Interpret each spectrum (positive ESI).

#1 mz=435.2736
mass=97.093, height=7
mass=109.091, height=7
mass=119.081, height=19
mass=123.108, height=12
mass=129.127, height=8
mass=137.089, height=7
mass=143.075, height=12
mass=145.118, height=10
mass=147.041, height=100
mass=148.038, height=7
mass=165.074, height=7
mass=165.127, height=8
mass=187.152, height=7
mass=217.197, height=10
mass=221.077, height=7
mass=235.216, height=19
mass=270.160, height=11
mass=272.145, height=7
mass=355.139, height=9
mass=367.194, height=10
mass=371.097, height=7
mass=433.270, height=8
Ion formula probably C25H39O6+. Some main peaks are unassigned, so the spectrum may be mixed. tR 5.5 min.

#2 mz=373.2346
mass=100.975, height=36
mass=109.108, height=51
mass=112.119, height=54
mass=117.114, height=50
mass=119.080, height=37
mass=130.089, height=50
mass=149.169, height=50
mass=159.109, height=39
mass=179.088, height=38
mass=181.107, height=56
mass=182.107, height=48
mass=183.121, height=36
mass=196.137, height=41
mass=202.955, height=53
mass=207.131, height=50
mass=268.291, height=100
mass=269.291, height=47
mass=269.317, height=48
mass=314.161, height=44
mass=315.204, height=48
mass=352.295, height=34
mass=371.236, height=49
Composition C21H34NaO4+; not identified further. Another ion of the same compound would help confirm this. tR 6.3 min.

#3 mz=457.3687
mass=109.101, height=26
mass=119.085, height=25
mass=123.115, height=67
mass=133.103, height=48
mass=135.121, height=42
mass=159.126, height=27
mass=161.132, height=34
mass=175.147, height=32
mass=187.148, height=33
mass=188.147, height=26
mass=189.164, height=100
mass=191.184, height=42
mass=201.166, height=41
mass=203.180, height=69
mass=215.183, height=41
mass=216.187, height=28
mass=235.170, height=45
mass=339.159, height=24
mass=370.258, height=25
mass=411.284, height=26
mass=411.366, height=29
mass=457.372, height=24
Composition C30H49O3+; not identified further. Some main peaks are unassigned, so the spectrum may be mixed. tR 5.7 min.

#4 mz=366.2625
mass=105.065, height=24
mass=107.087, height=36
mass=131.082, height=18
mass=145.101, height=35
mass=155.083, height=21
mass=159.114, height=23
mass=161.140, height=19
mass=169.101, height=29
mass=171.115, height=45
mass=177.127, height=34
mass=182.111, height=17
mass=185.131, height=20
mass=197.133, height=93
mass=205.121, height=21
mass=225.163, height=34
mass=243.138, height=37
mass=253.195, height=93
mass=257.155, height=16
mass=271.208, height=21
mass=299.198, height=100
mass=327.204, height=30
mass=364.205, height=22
Ion formula probably C21H36NO4+. tR 5.9 min.

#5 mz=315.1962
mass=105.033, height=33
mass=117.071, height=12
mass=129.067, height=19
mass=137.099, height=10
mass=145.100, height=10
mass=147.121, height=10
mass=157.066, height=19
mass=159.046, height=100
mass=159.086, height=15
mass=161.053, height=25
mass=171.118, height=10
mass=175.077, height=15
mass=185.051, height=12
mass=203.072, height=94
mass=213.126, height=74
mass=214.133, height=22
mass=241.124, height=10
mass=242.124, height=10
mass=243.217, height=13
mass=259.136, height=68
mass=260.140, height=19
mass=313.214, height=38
Ion formula probably C20H27O3+. Some main peaks are unassigned, so the spectrum may be mixed. tR 6.5 min.

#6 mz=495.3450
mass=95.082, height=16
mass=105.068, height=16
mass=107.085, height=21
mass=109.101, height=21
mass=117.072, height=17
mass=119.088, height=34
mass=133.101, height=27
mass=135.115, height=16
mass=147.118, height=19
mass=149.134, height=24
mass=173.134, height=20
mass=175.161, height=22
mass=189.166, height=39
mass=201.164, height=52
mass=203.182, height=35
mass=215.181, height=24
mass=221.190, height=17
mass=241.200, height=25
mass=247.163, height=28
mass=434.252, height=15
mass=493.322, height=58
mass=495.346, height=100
Ion formula probably C32H47O4+. Some main peaks are unassigned, so the spectrum may be mixed. tR 6.3 min.

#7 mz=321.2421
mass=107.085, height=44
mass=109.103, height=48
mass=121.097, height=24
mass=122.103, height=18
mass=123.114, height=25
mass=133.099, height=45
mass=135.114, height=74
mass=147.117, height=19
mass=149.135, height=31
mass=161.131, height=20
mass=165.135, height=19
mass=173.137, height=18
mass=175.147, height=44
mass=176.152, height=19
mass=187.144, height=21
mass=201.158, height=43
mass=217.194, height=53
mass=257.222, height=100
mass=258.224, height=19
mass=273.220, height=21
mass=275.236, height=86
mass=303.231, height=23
Likely formula C20H32O3 ([M+H]+, ion C20H33O3+). Some main peaks are unassigned, so the spectrum may be mixed. tR 5.4 min.

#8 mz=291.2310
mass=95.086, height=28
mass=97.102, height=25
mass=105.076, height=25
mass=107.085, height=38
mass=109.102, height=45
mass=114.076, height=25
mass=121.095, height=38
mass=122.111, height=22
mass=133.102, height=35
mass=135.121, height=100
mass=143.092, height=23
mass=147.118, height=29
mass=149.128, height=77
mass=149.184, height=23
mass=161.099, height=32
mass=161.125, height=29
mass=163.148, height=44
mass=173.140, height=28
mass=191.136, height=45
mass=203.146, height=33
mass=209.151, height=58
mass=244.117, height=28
Ion formula probably C19H31O2+. Some main peaks are unassigned, so the spectrum may be mixed. tR 5.5 min.

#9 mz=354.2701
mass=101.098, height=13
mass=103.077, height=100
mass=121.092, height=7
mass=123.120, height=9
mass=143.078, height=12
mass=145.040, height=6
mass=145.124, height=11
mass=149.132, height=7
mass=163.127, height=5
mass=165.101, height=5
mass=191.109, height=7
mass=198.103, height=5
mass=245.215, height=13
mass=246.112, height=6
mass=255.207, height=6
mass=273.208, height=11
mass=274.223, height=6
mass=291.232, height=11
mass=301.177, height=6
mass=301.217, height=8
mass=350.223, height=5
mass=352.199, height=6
Small ions: 149.132 C11H17+, 103.077 C5H11O2+. No formula scored well. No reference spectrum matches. tR 5.6 min.

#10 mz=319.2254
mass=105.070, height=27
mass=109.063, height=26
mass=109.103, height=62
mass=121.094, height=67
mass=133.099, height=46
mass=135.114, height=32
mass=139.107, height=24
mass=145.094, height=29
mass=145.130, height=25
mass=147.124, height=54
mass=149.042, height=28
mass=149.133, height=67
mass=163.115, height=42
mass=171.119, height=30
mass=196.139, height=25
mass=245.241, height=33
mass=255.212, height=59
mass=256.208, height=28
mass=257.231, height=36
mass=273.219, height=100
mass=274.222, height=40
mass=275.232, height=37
Likely formula C20H30O3 ([M+H]+, ion C20H31O3+). Some main peaks are unassigned, so the spectrum may be mixed. tR 5.5 min.

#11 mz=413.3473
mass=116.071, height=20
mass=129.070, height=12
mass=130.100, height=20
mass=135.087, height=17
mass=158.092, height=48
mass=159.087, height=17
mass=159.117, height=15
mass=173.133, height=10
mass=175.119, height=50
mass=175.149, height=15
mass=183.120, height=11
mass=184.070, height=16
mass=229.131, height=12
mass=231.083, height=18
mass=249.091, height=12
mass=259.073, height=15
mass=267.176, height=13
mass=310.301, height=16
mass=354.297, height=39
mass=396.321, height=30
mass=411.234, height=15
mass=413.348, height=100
Precursor loses NH3 to 396.321. Tentative formulas, best first: C22H45N4O3+, score 0.85. The first would be C22H44N4O3 as [M+H]+. If C22H45N4O3+: fragments: 396.321 C22H42N3O3+, 354.297 C21H40NO3+, 229.131 C9H17N4O3+, 175.149 C13H19+, 175.119 C6H15N4O2+, 173.133 C13H17+, 159.117 C12H15+, 159.087 C5H11N4O2+, 158.092 C6H12N3O2+, 129.070 C10H9+, 116.071 C5H10NO2+. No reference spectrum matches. tR 5.9 min.

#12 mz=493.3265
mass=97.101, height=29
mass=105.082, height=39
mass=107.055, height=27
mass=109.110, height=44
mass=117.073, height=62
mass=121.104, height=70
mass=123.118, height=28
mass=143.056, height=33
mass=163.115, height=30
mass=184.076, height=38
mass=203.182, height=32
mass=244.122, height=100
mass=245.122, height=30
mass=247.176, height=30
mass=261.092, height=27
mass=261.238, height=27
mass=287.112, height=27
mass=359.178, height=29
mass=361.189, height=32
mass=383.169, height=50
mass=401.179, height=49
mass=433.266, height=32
Small ions: 123.118 C9H15+, 97.101 C7H13+. No formula scored well. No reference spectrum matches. tR 6.2 min.

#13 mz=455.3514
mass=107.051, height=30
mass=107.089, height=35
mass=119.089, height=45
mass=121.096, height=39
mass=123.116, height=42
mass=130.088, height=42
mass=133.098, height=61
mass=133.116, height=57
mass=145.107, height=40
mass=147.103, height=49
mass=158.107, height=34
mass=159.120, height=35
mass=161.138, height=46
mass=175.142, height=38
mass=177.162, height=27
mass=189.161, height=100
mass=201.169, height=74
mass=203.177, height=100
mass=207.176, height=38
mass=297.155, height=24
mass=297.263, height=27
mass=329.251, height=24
Composition C30H47O3+; not identified further. Some main peaks are unassigned, so the spectrum may be mixed. tR 6.8 min.

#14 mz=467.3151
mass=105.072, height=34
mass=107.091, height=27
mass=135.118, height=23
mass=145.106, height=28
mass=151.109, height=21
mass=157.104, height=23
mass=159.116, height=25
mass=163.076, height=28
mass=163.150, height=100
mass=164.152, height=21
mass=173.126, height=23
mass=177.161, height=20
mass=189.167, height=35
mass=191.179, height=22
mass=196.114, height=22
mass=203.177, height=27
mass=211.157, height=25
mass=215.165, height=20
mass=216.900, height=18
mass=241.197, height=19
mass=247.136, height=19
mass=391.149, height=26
Ion formula probably C30H43O4+. Another ion of the same compound would help confirm this. Some main peaks are unassigned, so the spectrum may be mixed. tR 5.5 min.

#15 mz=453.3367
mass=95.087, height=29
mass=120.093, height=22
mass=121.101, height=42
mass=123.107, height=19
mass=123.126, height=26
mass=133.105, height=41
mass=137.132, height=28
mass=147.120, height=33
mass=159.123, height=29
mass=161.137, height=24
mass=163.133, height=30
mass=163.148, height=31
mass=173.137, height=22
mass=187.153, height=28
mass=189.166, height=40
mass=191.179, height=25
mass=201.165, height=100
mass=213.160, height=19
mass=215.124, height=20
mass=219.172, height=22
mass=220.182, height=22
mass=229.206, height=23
Composition C30H45O3+; not identified further. Some main peaks are unassigned, so the spectrum may be mixed. tR 5.7 min.

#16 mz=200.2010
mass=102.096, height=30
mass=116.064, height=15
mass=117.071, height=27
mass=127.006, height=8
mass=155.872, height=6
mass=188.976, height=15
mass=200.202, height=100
Ion formula probably C12H26NO+. tR 5.8 min.

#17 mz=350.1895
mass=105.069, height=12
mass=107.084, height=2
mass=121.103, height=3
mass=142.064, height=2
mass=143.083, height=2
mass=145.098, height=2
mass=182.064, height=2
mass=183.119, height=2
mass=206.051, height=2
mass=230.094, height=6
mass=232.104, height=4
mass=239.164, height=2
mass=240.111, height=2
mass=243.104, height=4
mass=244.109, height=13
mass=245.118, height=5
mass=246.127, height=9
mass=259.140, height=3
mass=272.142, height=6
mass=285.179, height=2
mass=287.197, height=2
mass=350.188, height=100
Precursor loses C6H6 to 272.142. Tentative formulas, best first: C18H28N3O2S+, score 0.19. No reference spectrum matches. tR 5.5 min.

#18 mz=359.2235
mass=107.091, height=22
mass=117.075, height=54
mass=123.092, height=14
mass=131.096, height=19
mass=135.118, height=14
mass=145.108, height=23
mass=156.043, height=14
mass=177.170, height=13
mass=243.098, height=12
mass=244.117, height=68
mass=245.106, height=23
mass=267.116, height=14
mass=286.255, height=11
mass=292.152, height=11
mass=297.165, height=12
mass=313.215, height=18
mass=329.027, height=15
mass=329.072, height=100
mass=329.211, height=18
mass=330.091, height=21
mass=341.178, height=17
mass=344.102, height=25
Small ions: 135.118 C10H15+, 123.092 C7H11N2+. No formula scored well. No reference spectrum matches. tR 5.6 min.

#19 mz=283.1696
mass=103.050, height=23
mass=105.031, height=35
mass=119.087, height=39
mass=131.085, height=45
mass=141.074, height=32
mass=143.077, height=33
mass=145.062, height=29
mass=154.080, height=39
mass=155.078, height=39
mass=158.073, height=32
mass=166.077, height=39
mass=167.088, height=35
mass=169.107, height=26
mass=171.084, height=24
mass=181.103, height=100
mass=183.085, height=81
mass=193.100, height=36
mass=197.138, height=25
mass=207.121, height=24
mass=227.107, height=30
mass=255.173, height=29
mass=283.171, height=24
Ion formula probably C19H23O2+. Some main peaks are unassigned, so the spectrum may be mixed. tR 6.7 min.

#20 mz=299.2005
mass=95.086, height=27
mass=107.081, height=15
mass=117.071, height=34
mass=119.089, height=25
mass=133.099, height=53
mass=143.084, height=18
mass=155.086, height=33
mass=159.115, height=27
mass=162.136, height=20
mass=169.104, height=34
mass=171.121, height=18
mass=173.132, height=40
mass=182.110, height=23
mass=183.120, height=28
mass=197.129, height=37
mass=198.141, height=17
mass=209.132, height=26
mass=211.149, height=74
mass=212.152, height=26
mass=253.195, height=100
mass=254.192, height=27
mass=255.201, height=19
Composition C20H27O2+; not identified further. Some main peaks are unassigned, so the spectrum may be mixed. tR 6.6 min.

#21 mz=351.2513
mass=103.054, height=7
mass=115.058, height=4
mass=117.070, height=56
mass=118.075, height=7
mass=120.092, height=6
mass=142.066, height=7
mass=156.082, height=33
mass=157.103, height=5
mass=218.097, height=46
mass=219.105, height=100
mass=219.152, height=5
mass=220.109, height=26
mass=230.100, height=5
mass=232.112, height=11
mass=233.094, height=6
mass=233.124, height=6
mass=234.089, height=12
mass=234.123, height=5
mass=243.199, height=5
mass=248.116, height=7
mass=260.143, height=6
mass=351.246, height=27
Composition C21H35O4+; not identified further. A better scan would help confirm this. tR 6.5 min.

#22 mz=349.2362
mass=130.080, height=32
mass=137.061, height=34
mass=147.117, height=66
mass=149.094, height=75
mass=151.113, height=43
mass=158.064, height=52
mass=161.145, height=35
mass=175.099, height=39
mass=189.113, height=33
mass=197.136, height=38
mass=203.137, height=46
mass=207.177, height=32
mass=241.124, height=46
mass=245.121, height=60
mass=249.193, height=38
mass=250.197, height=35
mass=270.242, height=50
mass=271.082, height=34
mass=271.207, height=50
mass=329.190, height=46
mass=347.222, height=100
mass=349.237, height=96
Composition C21H33O4+; not identified further. Some main peaks are unassigned, so the spectrum may be mixed. tR 5.9 min.

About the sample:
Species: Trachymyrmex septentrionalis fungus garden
Instrument: maXis
Study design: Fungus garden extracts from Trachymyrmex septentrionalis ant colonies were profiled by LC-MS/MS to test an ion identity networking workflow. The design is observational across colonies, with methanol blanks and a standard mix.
This injection: extract: dichloromethane-methanol 2:1; method: reverse phase C18, ESI positive, maXis Q-TOF; latitude and longitude as deposited: 34.92 N, 79.35 W; material: fungus garden
Dataset: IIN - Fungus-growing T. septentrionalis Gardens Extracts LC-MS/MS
